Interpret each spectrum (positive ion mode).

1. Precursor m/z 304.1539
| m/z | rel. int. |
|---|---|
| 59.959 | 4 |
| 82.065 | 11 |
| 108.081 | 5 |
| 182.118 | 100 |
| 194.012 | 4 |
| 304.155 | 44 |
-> Tentatively Cocaine, COC(=O)C1C(OC(=O)c2ccccc2)CC2CCC1N2C or a related isomer (C17H21NO4, [M+H]+). Observed at 4.1 min.
Structure candidates for C17H21NO4 [M+H]+, most likely first: Cocaine, COC(=O)C1C(OC(=O)c2ccccc2)CC2CCC1N2C 41% | CCOC(=O)C1C2CCC(CC1OC(=O)c1ccccc1)N2 23% | COC(=O)C1CC(OC(=O)c2ccccc2)C2CCC1N2C 12% | CN1C2CCC1C(COC=O)C(OC(=O)c1ccccc1)C2 5% | COC(=O)C1C2CC(CC1OC(=O)c1ccccc1)N(C)C2 4% | something else 15%
Assigned peaks: 82.065 = C5H8N+ | 108.081 = C7H10N+ | 182.118 = C10H16NO2+ | 304.155 = C17H22NO4+ (precursor)

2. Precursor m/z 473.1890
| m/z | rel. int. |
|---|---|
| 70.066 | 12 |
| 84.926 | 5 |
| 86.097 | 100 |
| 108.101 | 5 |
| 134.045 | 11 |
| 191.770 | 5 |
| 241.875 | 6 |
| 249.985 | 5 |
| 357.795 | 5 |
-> Fragments with one fitting formula: 86.097 C5H12N+, 70.066 C4H8N+. Observed at 1.6 min.

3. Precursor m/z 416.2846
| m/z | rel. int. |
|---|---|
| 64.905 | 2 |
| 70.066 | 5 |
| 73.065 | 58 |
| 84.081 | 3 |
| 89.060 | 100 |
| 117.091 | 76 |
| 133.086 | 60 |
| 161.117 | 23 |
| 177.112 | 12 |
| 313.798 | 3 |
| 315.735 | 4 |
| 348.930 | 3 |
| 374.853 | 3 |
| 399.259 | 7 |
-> [M+NH4]+ of C18H38O9, probably 3,6,9,12,15,18,21,24-octaoxahexacosan-1-ol, CCOCCOCCOCCOCCOCCOCCOCCOCCO. Observed at 3.1 min.
Structure candidates for C18H38O9 [M+NH4]+, most likely first: 3,6,9,12,15,18,21,24-octaoxahexacosan-1-ol, CCOCCOCCOCCOCCOCCOCCOCCOCCO 73% | something else 27%
Assigned peaks: 73.065 = C4H9O+ | 89.060 = C4H9O2+ | 117.091 = C6H13O2+ | 133.086 = C6H13O3+ | 161.117 = C8H17O3+ | 177.112 = C8H17O4+ | 399.259 = C18H39O9+ (loss of NH3)

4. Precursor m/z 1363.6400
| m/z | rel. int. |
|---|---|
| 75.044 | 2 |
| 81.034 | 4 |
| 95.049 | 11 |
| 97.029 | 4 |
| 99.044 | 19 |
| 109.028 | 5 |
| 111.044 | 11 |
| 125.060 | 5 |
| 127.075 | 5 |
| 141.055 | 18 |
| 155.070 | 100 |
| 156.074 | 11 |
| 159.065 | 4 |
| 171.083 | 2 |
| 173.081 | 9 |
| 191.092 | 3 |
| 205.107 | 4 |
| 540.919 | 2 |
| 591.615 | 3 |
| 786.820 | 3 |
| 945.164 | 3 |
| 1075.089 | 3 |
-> Fragments with one fitting formula: 155.070 C8H11O3+, 141.055 C7H9O3+, 111.044 C6H7O2+, 99.044 C5H7O2+, 95.049 C6H7O+. Observed at 5.1 min.

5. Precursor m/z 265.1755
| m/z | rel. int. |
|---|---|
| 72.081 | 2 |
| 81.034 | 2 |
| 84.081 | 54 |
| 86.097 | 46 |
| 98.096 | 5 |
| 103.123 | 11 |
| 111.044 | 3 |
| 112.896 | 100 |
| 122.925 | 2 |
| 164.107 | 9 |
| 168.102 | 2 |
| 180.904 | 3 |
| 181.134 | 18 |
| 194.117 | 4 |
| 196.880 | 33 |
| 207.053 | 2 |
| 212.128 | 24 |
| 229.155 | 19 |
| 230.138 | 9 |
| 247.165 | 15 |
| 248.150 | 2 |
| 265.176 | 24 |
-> Ion formula probably C11H25N2O5+. Observed at 0.2 min.
Assigned peaks: 84.081 = C5H10N+ | 86.097 = C5H12N+ | 98.096 = C6H12N+ | 103.123 = C5H15N2+ | 164.107 = C10H14NO+ | 181.134 = C10H17N2O+ (loss of CH8O4) | 194.117 = C11H16NO2+ (loss of H9NO3) | 212.128 = C11H18NO3+ (loss of 2 H2O + NH3) | 229.155 = C11H21N2O3+ (loss of 2 H2O) | 230.138 = C11H20NO4+ (loss of H2O + NH3) | 247.165 = C11H23N2O4+ (loss of H2O) | 265.176 = C11H25N2O5+ (precursor)

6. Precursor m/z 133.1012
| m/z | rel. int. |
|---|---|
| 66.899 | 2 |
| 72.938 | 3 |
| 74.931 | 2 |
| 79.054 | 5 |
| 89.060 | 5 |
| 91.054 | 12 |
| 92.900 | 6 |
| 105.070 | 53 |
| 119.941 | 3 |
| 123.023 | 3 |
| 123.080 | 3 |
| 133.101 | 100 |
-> Composition C10H13+; not identified further. A better scan would help confirm this. Observed at 3.8 min.
Assigned peaks: 79.054 = C6H7+ (loss of C4H6) | 91.054 = C7H7+ (loss of C3H6) | 105.070 = C8H9+ (loss of C2H4) | 133.101 = C10H13+ (precursor)

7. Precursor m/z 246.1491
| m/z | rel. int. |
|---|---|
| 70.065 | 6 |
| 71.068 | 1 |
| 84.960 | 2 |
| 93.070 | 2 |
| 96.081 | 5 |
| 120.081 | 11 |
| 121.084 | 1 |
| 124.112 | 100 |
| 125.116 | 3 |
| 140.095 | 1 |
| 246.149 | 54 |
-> [M+H]+ of C15H19NO2; best candidate, uncertain: 3beta-Benzoyloxytropane, CN1C2CCC1CC(OC(=O)c1ccccc1)C2. Observed at 2.9 min.
Structure candidates for C15H19NO2 [M+H]+, most likely first: 3beta-Benzoyloxytropane, CN1C2CCC1CC(OC(=O)c1ccccc1)C2 62% | something else 38%
Assigned peaks: 70.065 = C4H8N+ | 96.081 = C6H10N+ | 120.081 = C8H10N+ | 124.112 = C8H14N+ | 246.149 = C15H20NO2+ (precursor)

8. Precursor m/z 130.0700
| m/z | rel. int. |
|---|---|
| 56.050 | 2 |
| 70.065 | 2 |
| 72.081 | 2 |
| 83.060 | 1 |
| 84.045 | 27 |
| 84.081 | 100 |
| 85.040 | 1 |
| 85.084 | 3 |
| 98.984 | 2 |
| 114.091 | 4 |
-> Fragments with one fitting formula: 84.081 C5H10N+. Observed at 0.3 min.

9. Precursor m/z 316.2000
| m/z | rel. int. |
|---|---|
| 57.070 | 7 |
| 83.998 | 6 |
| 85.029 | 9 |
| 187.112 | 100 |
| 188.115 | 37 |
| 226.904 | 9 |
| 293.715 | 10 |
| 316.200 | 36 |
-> Fragments with one fitting formula: 85.029 C4H5O2+, 57.070 C4H9+. Observed at 6.1 min.

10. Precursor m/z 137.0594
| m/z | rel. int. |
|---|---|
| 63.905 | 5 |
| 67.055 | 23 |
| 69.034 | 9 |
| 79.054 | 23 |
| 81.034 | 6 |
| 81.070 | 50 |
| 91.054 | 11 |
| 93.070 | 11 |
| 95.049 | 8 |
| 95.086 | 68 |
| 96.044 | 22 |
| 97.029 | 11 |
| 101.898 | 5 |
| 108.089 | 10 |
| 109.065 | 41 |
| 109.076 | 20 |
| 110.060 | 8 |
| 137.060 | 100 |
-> Composition C8H9O2+; not identified further. Observed at 4.6 min.
Assigned peaks: 67.055 = C5H7+ (loss of C3H2O2) | 69.034 = C4H5O+ (loss of C4H4O) | 79.054 = C6H7+ (loss of C2H2O2) | 81.034 = C5H5O+ (loss of C3H4O) | 81.070 = C6H9+ (loss of C2O2) | 91.054 = C7H7+ (loss of CH2O2) | 93.070 = C7H9+ (loss of CO2) | 95.049 = C6H7O+ (loss of C2H2O) | 97.029 = C5H5O2+ (loss of C3H4) | 109.065 = C7H9O+ (loss of CO) | 137.060 = C8H9O2+ (precursor)

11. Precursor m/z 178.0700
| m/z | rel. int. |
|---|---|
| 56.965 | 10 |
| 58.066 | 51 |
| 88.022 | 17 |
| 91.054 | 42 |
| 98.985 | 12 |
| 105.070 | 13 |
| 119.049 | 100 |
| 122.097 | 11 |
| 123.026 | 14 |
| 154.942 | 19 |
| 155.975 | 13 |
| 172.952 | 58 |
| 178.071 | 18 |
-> Fragments with one fitting formula: 105.070 C8H9+, 91.054 C7H7+, 58.066 C3H8N+. Observed at 1.3 min.

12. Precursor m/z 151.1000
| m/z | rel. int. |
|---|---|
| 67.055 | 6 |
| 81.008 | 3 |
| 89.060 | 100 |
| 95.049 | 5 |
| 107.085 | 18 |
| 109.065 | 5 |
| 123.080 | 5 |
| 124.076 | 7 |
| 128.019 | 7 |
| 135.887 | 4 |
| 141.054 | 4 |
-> Fragments with one fitting formula: 124.076 C7H10NO+, 109.065 C7H9O+, 107.085 C8H11+. Observed at 1.9 min.

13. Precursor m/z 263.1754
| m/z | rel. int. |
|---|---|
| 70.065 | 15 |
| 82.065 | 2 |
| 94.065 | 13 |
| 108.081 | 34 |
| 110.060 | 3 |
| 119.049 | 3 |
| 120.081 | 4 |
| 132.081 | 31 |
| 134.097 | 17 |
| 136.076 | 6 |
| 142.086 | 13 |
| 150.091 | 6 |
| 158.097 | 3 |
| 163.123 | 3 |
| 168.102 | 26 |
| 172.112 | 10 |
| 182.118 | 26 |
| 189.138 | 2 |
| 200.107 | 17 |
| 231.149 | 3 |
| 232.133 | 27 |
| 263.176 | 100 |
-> C15H23N2O2+; most likely C15H22N2O2 as [M+H]+. No structure assigned. Observed at 2.8 min.
Assigned peaks: 70.065 = C4H8N+ | 82.065 = C5H8N+ | 94.065 = C6H8N+ | 108.081 = C7H10N+ | 110.060 = C6H8NO+ | 119.049 = C8H7O+ | 120.081 = C8H10N+ | 132.081 = C9H10N+ | 134.097 = C9H12N+ | 136.076 = C8H10NO+ | 142.086 = C7H12NO2+ | 150.091 = C9H12NO+ | 158.097 = C11H12N+ | 163.123 = C10H15N2+ | 168.102 = C9H14NO2+ (loss of C6H9N) | 172.112 = C12H14N+ (loss of C3H9NO2) | 182.118 = C10H16NO2+ (loss of C5H7N) | 189.138 = C12H17N2+ (loss of C3H6O2) | 200.107 = C13H14NO+ (loss of C2H9NO) | 231.149 = C14H19N2O+ (loss of CH4O) | 232.133 = C14H18NO2+ (loss of CH5N) | 263.176 = C15H23N2O2+ (precursor)

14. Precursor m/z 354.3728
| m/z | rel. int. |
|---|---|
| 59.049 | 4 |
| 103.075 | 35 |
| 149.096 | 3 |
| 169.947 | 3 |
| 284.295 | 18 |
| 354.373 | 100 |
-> Ion formula probably C23H48NO+. Observed at 9.3 min.

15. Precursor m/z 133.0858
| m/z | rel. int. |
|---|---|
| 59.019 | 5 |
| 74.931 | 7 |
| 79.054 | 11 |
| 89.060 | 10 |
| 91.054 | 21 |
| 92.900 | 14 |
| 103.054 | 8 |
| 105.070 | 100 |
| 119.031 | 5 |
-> Ion formula probably C6H13O3+. This ion alone may not settle the call. Observed at 4.5 min.

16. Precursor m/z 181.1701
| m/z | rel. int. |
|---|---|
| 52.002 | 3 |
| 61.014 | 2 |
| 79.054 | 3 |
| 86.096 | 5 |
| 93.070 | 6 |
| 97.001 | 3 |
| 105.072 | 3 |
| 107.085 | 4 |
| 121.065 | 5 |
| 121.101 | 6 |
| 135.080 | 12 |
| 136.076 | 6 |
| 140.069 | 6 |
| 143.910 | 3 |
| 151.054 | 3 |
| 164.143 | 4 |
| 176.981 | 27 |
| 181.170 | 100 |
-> Ion formula probably C11H21N2+. A better scan would help confirm this. Observed at 3.0 min.

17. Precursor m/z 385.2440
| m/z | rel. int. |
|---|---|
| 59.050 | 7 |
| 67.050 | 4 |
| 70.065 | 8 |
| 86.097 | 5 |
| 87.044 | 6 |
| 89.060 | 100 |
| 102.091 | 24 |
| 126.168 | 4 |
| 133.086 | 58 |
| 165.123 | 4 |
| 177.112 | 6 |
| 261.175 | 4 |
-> C17H37O9+; most likely C17H36O9 as [M+H]+. No structure assigned. A better scan would help confirm this. Observed at 2.7 min.
Structure candidates for C17H36O9 [M+H]+, most likely first: COCCOCCOCCOCCOCCOCCOCCOCCO 43% | something else 57%
Assigned peaks: 59.050 = C3H7O+ | 87.044 = C4H7O2+ | 89.060 = C4H9O2+ | 133.086 = C6H13O3+ | 177.112 = C8H17O4+

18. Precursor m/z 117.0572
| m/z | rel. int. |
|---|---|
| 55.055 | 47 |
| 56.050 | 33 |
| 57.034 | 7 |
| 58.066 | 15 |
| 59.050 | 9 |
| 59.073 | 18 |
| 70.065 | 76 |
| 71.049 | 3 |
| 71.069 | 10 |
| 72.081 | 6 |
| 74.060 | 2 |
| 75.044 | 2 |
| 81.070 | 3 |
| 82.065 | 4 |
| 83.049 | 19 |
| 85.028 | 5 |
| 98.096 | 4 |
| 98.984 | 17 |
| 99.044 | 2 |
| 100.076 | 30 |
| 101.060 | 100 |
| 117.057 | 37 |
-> Fragments with one fitting formula: 56.050 C3H6N+, 55.055 C4H7+. Observed at 0.3 min.

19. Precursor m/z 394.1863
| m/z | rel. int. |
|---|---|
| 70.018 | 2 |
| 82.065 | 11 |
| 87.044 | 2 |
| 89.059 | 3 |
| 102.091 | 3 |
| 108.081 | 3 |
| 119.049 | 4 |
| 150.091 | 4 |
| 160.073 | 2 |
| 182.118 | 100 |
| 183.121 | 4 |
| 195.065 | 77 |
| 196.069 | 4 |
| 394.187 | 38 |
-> [M+H]+ of C20H27NO7; best candidate, uncertain: COC(=O)C1C(OC(=O)c2cc(OC)c(OC)c(OC)c2)CC2CCC1N2C. Observed at 3.2 min.
Structure candidates for C20H27NO7 [M+H]+, most likely first: COC(=O)C1C(OC(=O)c2cc(OC)c(OC)c(OC)c2)CC2CCC1N2C 70% | something else 30%
Assigned peaks: 82.065 = C5H8N+ | 182.118 = C10H16NO2+ | 195.065 = C10H11O4+ | 394.187 = C20H28NO7+ (precursor)

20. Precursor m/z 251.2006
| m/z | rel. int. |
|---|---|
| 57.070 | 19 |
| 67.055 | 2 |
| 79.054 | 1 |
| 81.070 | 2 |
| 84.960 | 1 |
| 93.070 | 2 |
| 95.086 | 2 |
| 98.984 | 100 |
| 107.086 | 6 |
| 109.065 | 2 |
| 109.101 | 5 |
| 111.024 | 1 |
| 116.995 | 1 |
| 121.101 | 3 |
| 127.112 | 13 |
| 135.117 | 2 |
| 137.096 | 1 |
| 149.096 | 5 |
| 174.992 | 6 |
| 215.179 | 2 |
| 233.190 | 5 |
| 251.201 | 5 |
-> Composition C16H27O2+; not identified further. Some main peaks are unassigned, so the spectrum may be mixed. Observed at 5.2 min.

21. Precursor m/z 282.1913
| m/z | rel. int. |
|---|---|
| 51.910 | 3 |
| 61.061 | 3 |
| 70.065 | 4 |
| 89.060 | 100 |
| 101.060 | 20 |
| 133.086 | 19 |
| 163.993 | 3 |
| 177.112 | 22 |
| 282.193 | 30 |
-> [M+NH4]+ of C12H24O6, probably 18-Crown-6, C1COCCOCCOCCOCCOCCO1. Observed at 2.3 min.
Structure candidates for C12H24O6 [M+NH4]+, most likely first: 18-Crown-6, C1COCCOCCOCCOCCOCCO1 78% | something else 22%
Assigned peaks: 89.060 = C4H9O2+ | 101.060 = C5H9O2+ | 133.086 = C6H13O3+ | 177.112 = C8H17O4+ | 282.193 = C12H28NO6+ (precursor)

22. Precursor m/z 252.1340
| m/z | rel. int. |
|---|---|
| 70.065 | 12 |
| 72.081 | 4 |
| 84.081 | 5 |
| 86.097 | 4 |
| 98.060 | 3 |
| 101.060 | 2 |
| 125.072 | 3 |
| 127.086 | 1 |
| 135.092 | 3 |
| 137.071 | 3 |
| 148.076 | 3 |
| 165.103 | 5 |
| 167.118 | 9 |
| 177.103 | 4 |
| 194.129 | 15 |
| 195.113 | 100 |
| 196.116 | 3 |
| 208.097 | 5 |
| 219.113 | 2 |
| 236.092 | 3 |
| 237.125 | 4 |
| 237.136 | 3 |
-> Ion formula probably C12H18N3O3+. A better scan would help confirm this. Observed at 0.4 min.
Structure candidates for C12H19N3O4 [M+H-H2O]+, most likely first: Gly-Pro-Pro, NCC(=O)N1CCCC1C(=O)N1CCCC1C(=O)O 30% | something else 70%
Assigned peaks: 70.065 = C4H8N+ | 84.081 = C5H10N+ | 86.097 = C5H12N+ | 165.103 = C9H13N2O+ (loss of C3H5NO2) | 167.118 = C9H15N2O+ (loss of C3H3NO2) | 177.103 = C10H13N2O+ (loss of C2H5NO2) | 194.129 = C10H16N3O+ (loss of C2H2O2) | 195.113 = C10H15N2O2+ (loss of C2H3NO) | 208.097 = C11H14NO3+ (loss of CH4N2)

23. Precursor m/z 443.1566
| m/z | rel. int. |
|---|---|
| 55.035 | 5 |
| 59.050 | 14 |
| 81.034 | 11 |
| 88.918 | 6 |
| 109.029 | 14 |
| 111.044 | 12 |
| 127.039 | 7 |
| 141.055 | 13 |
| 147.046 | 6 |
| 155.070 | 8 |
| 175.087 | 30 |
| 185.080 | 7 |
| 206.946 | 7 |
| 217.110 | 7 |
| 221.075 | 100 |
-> Fragments with one fitting formula: 155.070 C8H11O3+, 141.055 C7H9O3+, 127.039 C6H7O3+, 111.044 C6H7O2+, 109.029 C6H5O2+, 81.034 C5H5O+, 59.050 C3H7O+. Observed at 4.9 min.

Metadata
Organism or sample type: Homo sapiens
Mass spectrometer: Q Exactive
Sample: extract: 80% methanol; material: saliva; time: 16:00 h
Study: SEED - Saliva Dataset
Accession: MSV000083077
